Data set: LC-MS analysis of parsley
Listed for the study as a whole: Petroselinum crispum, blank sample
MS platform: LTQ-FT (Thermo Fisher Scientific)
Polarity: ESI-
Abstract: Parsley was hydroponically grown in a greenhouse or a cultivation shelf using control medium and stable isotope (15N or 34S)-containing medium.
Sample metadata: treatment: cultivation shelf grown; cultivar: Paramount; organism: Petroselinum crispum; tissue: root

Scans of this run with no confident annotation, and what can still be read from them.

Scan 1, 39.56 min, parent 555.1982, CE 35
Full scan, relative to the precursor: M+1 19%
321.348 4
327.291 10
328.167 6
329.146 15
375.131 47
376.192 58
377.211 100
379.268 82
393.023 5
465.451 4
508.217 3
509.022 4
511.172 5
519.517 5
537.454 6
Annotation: Ion formula probably C26H33O13-. What was isolated is the M+2 isotope of that ion.

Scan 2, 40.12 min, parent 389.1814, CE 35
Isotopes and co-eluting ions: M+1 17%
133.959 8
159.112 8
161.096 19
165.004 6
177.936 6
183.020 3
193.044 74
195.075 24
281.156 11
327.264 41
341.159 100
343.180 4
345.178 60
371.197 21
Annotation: Ion formula probably C18H29O9-. Much of the strong signal is not assigned to this ion.

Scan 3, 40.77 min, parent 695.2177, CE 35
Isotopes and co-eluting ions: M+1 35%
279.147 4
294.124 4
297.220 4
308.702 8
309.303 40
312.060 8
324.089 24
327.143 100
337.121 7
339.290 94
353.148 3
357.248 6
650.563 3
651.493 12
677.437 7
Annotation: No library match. Formula candidates: C26H40N4O16P- (79% of fragment height).

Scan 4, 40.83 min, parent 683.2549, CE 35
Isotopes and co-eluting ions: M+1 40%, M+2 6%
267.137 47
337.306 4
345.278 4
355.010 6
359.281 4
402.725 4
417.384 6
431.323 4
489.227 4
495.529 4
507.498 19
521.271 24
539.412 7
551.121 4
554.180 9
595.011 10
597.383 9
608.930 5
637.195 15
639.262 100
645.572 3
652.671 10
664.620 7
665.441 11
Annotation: Ion formula probably C32H43O16-.

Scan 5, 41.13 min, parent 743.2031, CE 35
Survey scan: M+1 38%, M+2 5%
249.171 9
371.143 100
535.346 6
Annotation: Ion formula probably C32H39O20-.
Peak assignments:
249.171 C12H25O5-
371.143 C28H19O-

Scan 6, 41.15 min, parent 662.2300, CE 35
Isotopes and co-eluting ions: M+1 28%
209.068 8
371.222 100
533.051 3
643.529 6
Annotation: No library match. Formula candidates: C36H35F3N3O4S- (61% of fragment height).

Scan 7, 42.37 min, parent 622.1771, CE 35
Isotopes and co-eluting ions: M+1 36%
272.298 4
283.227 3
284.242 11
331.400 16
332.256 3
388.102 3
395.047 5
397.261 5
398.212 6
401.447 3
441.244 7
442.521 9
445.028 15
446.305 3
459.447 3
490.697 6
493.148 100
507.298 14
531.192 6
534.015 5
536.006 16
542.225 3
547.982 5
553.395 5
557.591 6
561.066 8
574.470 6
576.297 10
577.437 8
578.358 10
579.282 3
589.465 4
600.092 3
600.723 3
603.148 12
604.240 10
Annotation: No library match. Formula candidates: C21H37NO18P- (31% of fragment height).

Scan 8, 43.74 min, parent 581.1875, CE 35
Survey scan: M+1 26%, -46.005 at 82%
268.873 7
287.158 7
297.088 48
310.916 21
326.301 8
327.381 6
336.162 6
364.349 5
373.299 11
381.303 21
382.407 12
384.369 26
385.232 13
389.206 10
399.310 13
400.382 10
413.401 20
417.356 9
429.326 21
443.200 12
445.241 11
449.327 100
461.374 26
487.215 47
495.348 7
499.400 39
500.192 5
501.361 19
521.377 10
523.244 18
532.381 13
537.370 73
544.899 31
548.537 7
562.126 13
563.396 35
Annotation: Ion formula probably C27H33O14-. Much of the strong signal is not assigned to this ion.

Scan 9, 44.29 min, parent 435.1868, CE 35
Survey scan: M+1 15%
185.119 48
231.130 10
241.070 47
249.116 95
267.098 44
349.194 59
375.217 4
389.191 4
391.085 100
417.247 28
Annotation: Ion formula probably C19H31O11-. This ion alone may not settle the call. Much of the strong signal is not assigned to this ion.

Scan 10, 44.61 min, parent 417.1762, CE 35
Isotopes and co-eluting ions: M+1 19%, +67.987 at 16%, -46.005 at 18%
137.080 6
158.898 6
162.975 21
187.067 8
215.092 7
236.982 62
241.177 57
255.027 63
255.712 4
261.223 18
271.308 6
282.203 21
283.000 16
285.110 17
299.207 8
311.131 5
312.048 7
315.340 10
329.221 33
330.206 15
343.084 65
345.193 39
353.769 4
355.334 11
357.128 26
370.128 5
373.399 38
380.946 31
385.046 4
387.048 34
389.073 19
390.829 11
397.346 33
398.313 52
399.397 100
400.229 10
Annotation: Ion formula probably C19H29O10-. Much of the strong signal is not assigned to this ion.

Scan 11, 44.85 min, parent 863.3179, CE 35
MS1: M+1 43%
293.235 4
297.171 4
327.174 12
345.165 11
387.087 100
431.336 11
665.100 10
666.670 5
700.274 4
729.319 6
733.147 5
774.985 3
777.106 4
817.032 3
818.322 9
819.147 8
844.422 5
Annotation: Ion formula probably C38H55O22-.
Peak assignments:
293.235 C15H33O5-
327.174 C24H23O-
345.165 C27H21-
387.087 C23H15O6-

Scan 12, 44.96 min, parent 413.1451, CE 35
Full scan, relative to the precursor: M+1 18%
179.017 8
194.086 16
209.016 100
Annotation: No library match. Formula candidates: C23H26ClN2OS- (86% of fragment height).

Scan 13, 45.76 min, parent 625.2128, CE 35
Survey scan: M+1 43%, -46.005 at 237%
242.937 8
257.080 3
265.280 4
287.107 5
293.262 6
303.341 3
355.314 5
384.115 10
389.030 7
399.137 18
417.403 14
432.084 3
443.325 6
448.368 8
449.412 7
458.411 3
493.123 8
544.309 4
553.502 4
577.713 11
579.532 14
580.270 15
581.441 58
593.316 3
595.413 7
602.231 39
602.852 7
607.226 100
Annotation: Ion formula probably C29H37O15-. This ion alone may not settle the call. Much of the strong signal is not assigned to this ion.

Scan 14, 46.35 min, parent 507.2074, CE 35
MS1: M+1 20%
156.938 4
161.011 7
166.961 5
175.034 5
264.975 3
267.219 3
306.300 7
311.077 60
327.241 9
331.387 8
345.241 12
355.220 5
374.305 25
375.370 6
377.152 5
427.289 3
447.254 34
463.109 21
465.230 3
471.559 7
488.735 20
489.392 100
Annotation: Ion formula probably C22H35O13-. This ion alone may not settle the call. Much of the strong signal is not assigned to this ion.

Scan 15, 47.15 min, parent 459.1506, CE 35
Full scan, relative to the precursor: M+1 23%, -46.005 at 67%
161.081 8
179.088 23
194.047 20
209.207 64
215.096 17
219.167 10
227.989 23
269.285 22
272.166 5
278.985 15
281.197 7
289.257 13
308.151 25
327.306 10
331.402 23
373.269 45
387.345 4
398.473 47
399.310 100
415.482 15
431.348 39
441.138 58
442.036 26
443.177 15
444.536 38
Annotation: Ion formula probably C20H27O12-. Much of the strong signal is not assigned to this ion.

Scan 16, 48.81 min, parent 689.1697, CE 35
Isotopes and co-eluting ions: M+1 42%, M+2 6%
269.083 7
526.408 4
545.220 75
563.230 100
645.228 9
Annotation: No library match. Formula candidates: C36H35O10P2- (75% of fragment height).
